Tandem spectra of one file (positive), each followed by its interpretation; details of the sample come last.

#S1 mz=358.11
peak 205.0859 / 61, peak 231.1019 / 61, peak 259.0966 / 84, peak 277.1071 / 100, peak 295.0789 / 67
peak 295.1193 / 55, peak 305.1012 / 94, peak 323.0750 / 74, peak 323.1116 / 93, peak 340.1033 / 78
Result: Formula: undetermined. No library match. Eluted at 125 s.

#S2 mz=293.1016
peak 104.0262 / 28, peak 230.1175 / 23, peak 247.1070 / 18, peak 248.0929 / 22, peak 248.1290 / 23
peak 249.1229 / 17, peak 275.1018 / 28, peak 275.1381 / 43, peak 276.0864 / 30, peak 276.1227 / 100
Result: Formula: undetermined. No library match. Eluted at 126 s.

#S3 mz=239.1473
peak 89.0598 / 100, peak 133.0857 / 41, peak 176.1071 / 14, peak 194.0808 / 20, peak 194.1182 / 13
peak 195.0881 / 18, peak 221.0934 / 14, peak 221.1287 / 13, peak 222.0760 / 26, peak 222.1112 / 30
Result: Small ions: 89.0598 C4H9O2+. Often a marker: 89.0598 (polyethylene glycol unit); isomers are possible. Formula: undetermined. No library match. Eluted at 128 s.

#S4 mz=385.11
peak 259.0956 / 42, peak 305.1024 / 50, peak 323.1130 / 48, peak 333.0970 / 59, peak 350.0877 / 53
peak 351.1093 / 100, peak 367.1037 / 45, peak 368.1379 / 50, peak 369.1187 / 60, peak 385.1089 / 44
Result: Likely metal adduct ion. Eluted at 130 s.

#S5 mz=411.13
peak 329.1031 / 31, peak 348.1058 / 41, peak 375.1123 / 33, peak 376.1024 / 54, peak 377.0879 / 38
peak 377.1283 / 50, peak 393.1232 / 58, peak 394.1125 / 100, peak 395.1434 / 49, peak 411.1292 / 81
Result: Formula: undetermined. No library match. Eluted at 133 s.

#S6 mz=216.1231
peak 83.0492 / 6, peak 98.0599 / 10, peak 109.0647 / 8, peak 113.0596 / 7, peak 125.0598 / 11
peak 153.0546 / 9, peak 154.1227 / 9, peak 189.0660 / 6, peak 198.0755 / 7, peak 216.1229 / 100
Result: Formula: undetermined. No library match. Eluted at 136 s.

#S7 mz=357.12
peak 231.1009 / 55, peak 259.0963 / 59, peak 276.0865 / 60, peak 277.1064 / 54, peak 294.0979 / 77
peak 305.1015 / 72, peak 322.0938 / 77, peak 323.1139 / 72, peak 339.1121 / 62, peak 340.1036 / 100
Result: Probably not a sample metabolite as such: calcium adduct ion, CaC13H23N3O6+. Eluted at 140 s.

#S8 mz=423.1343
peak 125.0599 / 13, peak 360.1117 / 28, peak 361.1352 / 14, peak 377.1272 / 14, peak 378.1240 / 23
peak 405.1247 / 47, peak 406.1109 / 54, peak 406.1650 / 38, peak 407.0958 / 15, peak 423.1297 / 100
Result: Formula: undetermined. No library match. Eluted at 143 s.

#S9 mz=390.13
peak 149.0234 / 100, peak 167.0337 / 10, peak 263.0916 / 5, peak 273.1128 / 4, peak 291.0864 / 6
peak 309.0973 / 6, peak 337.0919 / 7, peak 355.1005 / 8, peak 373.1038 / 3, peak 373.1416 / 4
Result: Formula: undetermined. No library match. Eluted at 143 s.

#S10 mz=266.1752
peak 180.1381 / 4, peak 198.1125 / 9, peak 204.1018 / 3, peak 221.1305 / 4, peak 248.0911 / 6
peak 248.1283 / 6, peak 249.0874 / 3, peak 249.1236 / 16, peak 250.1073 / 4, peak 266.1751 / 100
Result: Formula: undetermined. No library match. Eluted at 146 s.

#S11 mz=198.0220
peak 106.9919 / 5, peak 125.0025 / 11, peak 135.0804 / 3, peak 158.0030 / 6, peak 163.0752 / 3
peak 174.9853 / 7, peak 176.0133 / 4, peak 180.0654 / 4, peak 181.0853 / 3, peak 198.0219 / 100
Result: Formula: undetermined. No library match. Eluted at 155 s.

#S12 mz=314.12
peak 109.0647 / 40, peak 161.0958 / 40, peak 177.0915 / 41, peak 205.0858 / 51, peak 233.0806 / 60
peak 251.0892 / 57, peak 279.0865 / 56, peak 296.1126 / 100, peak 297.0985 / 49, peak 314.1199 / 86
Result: Formula: undetermined. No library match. Eluted at 157 s.

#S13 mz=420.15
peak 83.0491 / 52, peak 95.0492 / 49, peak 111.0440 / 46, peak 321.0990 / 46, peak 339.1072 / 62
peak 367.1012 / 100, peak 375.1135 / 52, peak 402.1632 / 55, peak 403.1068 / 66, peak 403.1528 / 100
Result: Formula: undetermined. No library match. Eluted at 159 s.

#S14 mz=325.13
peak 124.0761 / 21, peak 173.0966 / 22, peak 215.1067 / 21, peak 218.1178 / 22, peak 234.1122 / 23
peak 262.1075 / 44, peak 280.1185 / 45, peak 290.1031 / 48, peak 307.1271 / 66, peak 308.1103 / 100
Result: Probably not a sample metabolite as such: calcium adduct ion, CaC13H26O5Na+. Eluted at 164 s.

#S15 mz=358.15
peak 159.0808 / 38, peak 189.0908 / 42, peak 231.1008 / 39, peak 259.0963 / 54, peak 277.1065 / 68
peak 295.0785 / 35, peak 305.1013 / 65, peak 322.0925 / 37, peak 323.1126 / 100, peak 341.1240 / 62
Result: Formula: undetermined. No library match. Eluted at 169 s.

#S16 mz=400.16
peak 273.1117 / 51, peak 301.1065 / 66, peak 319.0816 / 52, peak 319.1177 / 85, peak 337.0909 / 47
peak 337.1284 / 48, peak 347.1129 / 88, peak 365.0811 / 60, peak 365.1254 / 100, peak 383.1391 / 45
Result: Formula: undetermined. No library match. Eluted at 170 s.

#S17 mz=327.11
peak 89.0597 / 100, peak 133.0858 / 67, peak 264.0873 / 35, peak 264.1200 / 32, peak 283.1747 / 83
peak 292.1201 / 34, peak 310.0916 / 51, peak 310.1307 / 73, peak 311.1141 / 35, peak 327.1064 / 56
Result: Small ions: 89.0597 C4H9O2+. Often a marker: 89.0597 (polyethylene glycol unit); isomers are possible. Formula: undetermined. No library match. Eluted at 170 s.

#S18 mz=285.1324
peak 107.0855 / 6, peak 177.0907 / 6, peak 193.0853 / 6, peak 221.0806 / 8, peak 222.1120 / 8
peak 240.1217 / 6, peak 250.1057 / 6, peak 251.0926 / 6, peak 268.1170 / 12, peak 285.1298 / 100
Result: Small ions: 107.0855 C8H11+. Formula: undetermined. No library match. Eluted at 172 s.

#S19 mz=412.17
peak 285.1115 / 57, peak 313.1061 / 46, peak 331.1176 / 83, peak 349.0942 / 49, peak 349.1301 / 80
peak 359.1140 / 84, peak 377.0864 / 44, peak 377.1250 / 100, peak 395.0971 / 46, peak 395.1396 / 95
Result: Formula: undetermined. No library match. Eluted at 174 s.

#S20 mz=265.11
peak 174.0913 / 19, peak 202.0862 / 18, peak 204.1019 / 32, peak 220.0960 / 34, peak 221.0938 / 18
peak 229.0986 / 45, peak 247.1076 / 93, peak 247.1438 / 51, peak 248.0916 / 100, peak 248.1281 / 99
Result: Formula: undetermined. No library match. Eluted at 176 s.

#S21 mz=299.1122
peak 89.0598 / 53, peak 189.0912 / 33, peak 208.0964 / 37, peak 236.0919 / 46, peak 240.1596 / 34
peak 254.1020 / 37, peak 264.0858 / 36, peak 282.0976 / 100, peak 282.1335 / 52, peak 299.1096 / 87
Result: Probably not a sample metabolite as such: calcium adduct ion, CaC8H23N2O7+. Eluted at 179 s.

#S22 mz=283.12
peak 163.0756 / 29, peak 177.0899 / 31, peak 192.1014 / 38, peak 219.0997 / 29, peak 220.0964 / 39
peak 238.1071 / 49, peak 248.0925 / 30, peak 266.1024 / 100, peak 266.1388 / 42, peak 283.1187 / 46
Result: Formula: undetermined. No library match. Eluted at 180 s.

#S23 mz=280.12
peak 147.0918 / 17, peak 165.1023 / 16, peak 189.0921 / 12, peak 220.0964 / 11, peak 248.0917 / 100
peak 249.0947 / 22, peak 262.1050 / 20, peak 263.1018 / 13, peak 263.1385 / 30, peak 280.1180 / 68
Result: Small ions: 147.0918 C9H11N2+. Formula: undetermined. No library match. Eluted at 181 s.

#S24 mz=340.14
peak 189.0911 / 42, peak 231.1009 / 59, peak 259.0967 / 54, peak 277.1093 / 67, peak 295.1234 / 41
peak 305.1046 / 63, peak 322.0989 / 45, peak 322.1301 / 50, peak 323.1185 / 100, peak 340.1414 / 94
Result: Formula: undetermined. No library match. Eluted at 182 s.

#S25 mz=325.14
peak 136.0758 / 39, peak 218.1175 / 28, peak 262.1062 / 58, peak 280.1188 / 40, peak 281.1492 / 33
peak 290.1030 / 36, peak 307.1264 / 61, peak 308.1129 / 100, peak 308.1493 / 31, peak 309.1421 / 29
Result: Probably not a sample metabolite as such: calcium adduct ion, CaC12H26N2O4Na+. Eluted at 183 s.

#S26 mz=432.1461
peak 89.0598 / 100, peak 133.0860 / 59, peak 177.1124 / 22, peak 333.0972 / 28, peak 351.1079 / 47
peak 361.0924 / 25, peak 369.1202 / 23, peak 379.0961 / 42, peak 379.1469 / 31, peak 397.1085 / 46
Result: Small ions: 89.0598 C4H9O2+. Often a marker: 89.0598 (polyethylene glycol unit); isomers are possible. Formula: undetermined. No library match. Eluted at 189 s.

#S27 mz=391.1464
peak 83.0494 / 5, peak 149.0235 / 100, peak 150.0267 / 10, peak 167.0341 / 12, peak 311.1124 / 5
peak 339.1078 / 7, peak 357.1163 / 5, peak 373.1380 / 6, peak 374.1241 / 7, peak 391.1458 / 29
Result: Formula: undetermined. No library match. Eluted at 190 s.

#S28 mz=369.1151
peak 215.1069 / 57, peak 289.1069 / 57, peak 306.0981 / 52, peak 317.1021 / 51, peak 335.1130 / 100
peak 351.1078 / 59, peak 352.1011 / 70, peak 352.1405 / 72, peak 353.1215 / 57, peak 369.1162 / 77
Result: Probably not a sample metabolite as such: calcium adduct ion, CaC15H25N2O4S+. Eluted at 192 s.

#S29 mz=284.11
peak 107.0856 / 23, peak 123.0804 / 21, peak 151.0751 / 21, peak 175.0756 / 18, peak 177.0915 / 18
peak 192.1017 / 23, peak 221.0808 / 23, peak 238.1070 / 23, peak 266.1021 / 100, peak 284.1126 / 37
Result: Small ions: 107.0856 C8H11+. Formula: undetermined. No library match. Eluted at 193 s.

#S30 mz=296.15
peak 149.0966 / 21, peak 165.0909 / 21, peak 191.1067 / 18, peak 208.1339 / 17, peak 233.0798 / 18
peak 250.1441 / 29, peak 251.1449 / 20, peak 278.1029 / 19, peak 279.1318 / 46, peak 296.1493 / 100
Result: Small ions: 149.0966 C10H13O+. Formula: undetermined. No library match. Eluted at 195 s.

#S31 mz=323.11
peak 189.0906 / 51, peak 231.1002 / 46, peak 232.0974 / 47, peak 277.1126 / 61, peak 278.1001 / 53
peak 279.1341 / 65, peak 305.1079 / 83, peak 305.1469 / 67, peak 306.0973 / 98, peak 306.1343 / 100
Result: Formula: undetermined. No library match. Eluted at 197 s.

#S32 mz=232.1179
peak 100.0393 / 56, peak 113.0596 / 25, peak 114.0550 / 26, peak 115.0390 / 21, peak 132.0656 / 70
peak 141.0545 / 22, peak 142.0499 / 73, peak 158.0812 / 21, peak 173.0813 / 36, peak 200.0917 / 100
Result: Small ions: 142.0499 C6H8NO3+, 132.0656 C5H10NO3+, 115.0390 C5H7O3+, 114.0550 C5H8NO2+, 100.0393 C4H6NO2+. Formula: undetermined. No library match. Eluted at 199 s.

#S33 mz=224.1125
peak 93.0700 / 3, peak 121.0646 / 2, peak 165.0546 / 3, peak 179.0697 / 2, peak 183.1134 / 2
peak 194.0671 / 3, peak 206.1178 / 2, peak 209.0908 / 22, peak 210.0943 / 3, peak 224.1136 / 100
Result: Formula: undetermined. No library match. Eluted at 201 s.

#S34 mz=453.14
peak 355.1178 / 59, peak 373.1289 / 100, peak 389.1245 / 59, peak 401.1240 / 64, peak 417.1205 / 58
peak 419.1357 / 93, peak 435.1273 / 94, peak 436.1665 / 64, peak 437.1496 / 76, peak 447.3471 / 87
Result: Formula: undetermined. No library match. Eluted at 202 s.

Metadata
Source given for the study: environmental samples
Mass spectrometer: Q Exactive
Preparation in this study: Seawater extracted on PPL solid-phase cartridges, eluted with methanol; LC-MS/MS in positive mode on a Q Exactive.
Material: seawater dissolved organic matter
Extract: PPL solid-phase extraction
Method: positive mode
Title: Marine DOM Hawaii K-Bay Survey
Keywords: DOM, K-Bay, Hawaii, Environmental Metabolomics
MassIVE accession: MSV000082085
